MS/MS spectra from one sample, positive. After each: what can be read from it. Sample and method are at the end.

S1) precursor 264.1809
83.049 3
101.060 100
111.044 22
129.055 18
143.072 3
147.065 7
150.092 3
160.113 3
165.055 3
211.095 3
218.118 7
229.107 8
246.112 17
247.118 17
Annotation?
Ion formula probably C12H26NO5+. Retention 2.0 min.
Peak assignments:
- 147.065: C6H11O4+
- 111.044: C6H7O2+
- 101.060: C5H9O2+

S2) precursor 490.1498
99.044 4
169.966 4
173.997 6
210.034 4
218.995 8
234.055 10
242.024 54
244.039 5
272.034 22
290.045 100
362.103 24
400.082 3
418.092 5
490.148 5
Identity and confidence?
Likely iron adduct ion: FeC17H37NO9Cl+. Retention 4.3 min.

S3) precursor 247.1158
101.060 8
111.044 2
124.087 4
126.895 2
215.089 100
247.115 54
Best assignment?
Ion formula probably C9H20NaO6+. Retention 0.7 min.
Peak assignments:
- 247.115: C9H20NaO6+ precursor
- 215.089: C8H16NaO5+ (loss of CH4O)
- 101.060: C5H9O2+

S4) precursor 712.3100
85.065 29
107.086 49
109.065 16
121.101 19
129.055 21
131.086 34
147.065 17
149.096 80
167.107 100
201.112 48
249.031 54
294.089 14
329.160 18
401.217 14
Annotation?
Low-mass fragments fit 149.096 C10H13O+, 147.065 C6H11O4+, 131.086 C10H11+, 121.101 C9H13+, 109.065 C7H9O+, 107.086 C8H11+, 85.065 C5H9O+. Ranked ion formulas (unconfirmed): C34H51NO13P+ (100% of fragment height). Retention 10.2 min.

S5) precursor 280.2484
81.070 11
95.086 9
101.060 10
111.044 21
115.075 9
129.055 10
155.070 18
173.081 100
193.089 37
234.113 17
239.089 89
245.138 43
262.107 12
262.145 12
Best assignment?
No confident match or formula. Retention 4.6 min.

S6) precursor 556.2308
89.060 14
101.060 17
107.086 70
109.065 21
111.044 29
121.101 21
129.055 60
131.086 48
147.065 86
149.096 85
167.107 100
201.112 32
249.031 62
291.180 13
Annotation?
Low-mass fragments fit 149.096 C10H13O+, 147.065 C6H11O4+, 131.086 C10H11+, 121.101 C9H13+, 111.044 C6H7O2+, 109.065 C7H9O+, 107.086 C8H11+, 101.060 C5H9O2+, 89.060 C4H9O2+. Ranked ion formulas (unconfirmed): C26H39NO10P+ (97% of fragment height); C31H35NNaO7+ (97% of fragment height). Retention 10.0 min.

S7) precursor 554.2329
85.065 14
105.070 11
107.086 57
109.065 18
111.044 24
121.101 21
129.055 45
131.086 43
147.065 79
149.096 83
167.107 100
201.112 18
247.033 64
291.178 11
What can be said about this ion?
Low-mass fragments fit 149.096 C10H13O+, 147.065 C6H11O4+, 131.086 C10H11+, 121.101 C9H13+, 111.044 C6H7O2+, 109.065 C7H9O+, 107.086 C8H11+, 105.070 C8H9+, 85.065 C5H9O+. Ranked ion formulas (unconfirmed): C29H36N3O6S+ (97% of fragment height). Retention 10.0 min.

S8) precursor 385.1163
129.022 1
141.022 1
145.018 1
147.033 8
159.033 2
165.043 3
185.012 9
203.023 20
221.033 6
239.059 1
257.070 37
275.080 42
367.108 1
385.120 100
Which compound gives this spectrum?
Likely metal adduct ion. Retention 6.7 min.

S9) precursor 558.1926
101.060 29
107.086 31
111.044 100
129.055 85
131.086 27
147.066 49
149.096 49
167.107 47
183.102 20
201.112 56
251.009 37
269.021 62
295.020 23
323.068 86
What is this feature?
Low-mass fragments fit 149.096 C10H13O+, 147.066 C6H11O4+, 131.086 C10H11+, 111.044 C6H7O2+, 107.086 C8H11+, 101.060 C5H9O2+. Retention 9.9 min.

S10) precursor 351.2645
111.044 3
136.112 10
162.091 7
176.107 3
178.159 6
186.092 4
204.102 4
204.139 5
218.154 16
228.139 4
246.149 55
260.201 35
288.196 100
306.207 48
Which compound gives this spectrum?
Precursor loses C2H7N to 306.207, C3H9NO2 to 260.201. Low-mass fragments fit 136.112 C9H14N+. Ranked ion formulas (unconfirmed): C20H35N2O3+ (81% of fragment height). Retention 8.4 min.

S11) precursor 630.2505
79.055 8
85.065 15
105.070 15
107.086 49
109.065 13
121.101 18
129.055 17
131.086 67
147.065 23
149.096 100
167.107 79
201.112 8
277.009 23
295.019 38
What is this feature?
Ranked ion formulas (unconfirmed): C27H40N3O14+ (97% of fragment height). Assuming C27H40N3O14+: main product ions: 295.019 C11H7N2O8+, 201.112 C10H17O4+, 167.107 C10H15O2+, 149.096 C10H13O+, 147.065 C6H11O4+, 131.086 C10H11+, 121.101 C9H13+, 109.065 C7H9O+, 107.086 C8H11+, 105.070 C8H9+, 85.065 C5H9O+, 79.055 C6H7+. Retention 10.1 min.

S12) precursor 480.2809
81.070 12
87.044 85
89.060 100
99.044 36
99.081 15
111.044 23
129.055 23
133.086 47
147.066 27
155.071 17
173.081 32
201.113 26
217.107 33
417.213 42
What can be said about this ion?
Ion formula probably C22H42NO10+. Retention 6.9 min.
Peak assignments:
- 417.213: C20H33O9+ (loss of C2H9NO)
- 217.107: C10H17O5+
- 201.113: C10H17O4+
- 173.081: C8H13O4+
- 155.071: C8H11O3+
- 147.066: C6H11O4+
- 133.086: C6H13O3+
- 111.044: C6H7O2+
- 99.081: C6H11O+
- 99.044: C5H7O2+
- 89.060: C4H9O2+
- 87.044: C4H7O2+
- 81.070: C6H9+

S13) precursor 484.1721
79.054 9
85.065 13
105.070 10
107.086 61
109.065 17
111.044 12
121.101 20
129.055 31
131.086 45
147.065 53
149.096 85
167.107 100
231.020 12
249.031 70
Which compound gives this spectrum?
Low-mass fragments fit 149.096 C10H13O+, 147.065 C6H11O4+, 131.086 C10H11+, 121.101 C9H13+, 111.044 C6H7O2+, 109.065 C7H9O+, 107.086 C8H11+, 105.070 C8H9+, 85.065 C5H9O+, 79.054 C6H7+. Retention 9.7 min.

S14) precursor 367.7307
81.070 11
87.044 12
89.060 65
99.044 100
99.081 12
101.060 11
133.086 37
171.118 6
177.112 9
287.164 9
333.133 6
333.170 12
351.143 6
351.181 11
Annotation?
Low-mass fragments fit 133.086 C6H13O3+, 101.060 C5H9O2+, 99.081 C6H11O+, 99.044 C5H7O2+, 89.060 C4H9O2+, 87.044 C4H7O2+, 81.070 C6H9+. Retention 7.1 min.

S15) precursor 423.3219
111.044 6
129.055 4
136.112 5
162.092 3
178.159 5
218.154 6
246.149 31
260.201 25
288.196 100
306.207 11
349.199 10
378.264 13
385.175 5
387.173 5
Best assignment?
Precursor loses C2H7N to 378.264. Low-mass fragments fit 111.044 C6H7O2+. Ranked ion formulas (unconfirmed): C24H43N2O4+ (60% of fragment height). Retention 9.1 min.

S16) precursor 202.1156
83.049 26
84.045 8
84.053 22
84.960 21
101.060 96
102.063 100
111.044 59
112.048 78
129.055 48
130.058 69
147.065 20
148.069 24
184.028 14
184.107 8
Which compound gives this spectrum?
The ion is C10H17O4+. The selected precursor is its M+1 isotope peak. Retention 1.6 min.

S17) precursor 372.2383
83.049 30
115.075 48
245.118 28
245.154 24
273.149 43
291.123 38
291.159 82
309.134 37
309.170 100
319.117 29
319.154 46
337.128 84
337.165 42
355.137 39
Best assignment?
Ion formula probably C19H34NO6+. Retention 5.4 min.

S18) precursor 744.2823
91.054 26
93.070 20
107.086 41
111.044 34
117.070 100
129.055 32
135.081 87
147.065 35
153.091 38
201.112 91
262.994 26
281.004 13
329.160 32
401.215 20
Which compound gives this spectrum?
Low-mass fragments fit 153.091 C9H13O2+, 147.065 C6H11O4+, 135.081 C9H11O+, 117.070 C9H9+, 111.044 C6H7O2+, 107.086 C8H11+, 93.070 C7H9+, 91.054 C7H7+. Ranked ion formulas (unconfirmed): C32H46N3O17+ (100% of fragment height). Retention 10.3 min.

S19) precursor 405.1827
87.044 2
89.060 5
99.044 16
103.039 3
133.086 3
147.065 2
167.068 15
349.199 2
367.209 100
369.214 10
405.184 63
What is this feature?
Ion formula probably C23H30ClO4+. This ion alone may not settle the call. Some main peaks are unassigned, so the spectrum may be mixed. Retention 7.2 min.

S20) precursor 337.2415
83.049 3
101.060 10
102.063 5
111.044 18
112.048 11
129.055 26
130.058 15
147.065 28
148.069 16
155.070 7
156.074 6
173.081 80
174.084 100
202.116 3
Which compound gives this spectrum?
Ion C16H34NO6+, likely [M+NH4]+ of C16H30O6; structure open. The selected precursor is its M+1 isotope peak. Retention 5.6 min.

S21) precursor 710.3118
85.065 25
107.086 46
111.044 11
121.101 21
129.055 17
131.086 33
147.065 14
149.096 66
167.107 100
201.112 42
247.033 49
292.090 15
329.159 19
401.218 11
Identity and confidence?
Low-mass fragments fit 149.096 C10H13O+, 131.086 C10H11+, 121.101 C9H13+, 111.044 C6H7O2+, 107.086 C8H11+, 85.065 C5H9O+. Retention 10.2 min.

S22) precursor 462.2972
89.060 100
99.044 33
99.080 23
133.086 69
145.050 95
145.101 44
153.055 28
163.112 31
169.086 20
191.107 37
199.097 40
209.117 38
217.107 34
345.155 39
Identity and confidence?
Low-mass fragments fit 163.112 C11H15O+, 153.055 C8H9O3+, 145.101 C11H13+, 145.050 C6H9O4+, 133.086 C6H13O3+, 99.080 C6H11O+, 99.044 C5H7O2+, 89.060 C4H9O2+. Ranked ion formulas (unconfirmed): C25H40N3O5+ (91% of fragment height); C23H45NO6P+ (95% of fragment height). Retention 7.3 min.

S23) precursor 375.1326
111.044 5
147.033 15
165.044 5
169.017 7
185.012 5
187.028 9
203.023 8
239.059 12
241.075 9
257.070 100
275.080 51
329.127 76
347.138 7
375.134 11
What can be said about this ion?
Ion formula probably C17H21FN2NaO5+. Retention 5.6 min.
Peak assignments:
- 375.134: C17H21FN2NaO5+ precursor
- 347.138: C16H21FN2NaO4+ (loss of CO)
- 329.127: C16H19FN2NaO3+ (loss of CH2O2)
- 275.080: C12H13FN2NaO3+
- 257.070: C12H11FN2NaO2+
- 203.023: C8H5FN2NaO2+
- 187.028: C8H5FN2NaO+
- 165.044: C6H7FN2NaO+
- 147.033: C6H5FN2Na+
- 111.044: C6H7O2+

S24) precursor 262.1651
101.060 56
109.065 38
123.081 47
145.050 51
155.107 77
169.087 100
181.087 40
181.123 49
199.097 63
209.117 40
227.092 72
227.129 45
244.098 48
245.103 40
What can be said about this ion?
The ion is C12H24NO5+. A better scan would help confirm this. Retention 3.5 min.
Peak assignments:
- 209.117: C12H17O3+ (loss of 2 H2O + NH3)
- 199.097: C10H15O4+ (loss of C2H9NO)
- 181.123: C11H17O2+ (loss of CH7NO3)
- 181.087: C10H13O3+ (loss of C2H11NO2)
- 169.087: C9H13O3+ (loss of C3H11NO2)
- 155.107: C9H15O2+
- 145.050: C6H9O4+
- 123.081: C8H11O+
- 109.065: C7H9O+
- 101.060: C5H9O2+

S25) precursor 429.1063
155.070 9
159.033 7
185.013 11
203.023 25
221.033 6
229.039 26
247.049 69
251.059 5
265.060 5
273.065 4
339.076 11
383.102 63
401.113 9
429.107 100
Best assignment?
Precursor loses CO to 401.113. Low-mass fragments fit 155.070 C8H11O3+. Retention 7.7 min.

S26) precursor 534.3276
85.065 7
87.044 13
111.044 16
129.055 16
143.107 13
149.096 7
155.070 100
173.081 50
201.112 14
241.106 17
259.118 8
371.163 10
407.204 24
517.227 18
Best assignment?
Ion formula probably C26H48NO10+. Retention 9.9 min.
Peak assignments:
- 259.118: C12H19O6+
- 201.112: C10H17O4+
- 173.081: C8H13O4+
- 155.070: C8H11O3+
- 149.096: C10H13O+
- 143.107: C8H15O2+
- 111.044: C6H7O2+
- 87.044: C4H7O2+
- 85.065: C5H9O+

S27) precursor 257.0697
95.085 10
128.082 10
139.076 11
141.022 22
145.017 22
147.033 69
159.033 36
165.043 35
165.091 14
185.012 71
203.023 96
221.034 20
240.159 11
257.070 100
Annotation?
Low-mass fragments fit 139.076 C8H11O2+, 128.082 C5H10N3O+, 95.085 C7H11+. Retention 4.2 min.

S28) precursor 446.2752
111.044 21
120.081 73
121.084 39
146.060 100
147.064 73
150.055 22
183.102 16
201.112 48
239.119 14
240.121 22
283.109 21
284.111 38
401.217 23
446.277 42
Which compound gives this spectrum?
Ion formula probably C22H40NO8+. This ion alone may not settle the call. Retention 8.0 min.
Peak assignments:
- 446.277: C22H40NO8+ precursor
- 401.217: C20H33O8+ (loss of C2H7N)
- 201.112: C10H17O4+
- 183.102: C10H15O3+
- 150.055: C8H8NO2+
- 146.060: C9H8NO+
- 120.081: C8H10N+
- 111.044: C6H7O2+

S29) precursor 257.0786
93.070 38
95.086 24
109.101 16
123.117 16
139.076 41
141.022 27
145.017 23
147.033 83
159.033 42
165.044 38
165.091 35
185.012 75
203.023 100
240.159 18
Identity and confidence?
Low-mass fragments fit 95.086 C7H11+, 93.070 C7H9+. Retention 4.4 min.

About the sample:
Source given for the study: environmental samples
Acquired on: Q Exactive
Study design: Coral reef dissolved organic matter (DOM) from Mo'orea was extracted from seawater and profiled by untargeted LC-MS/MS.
Method: Q Exactive LC-MS/MS, PPL extract
Material: seawater DOM (PPL extract)
Setting: coral reef, Mo'orea
Study: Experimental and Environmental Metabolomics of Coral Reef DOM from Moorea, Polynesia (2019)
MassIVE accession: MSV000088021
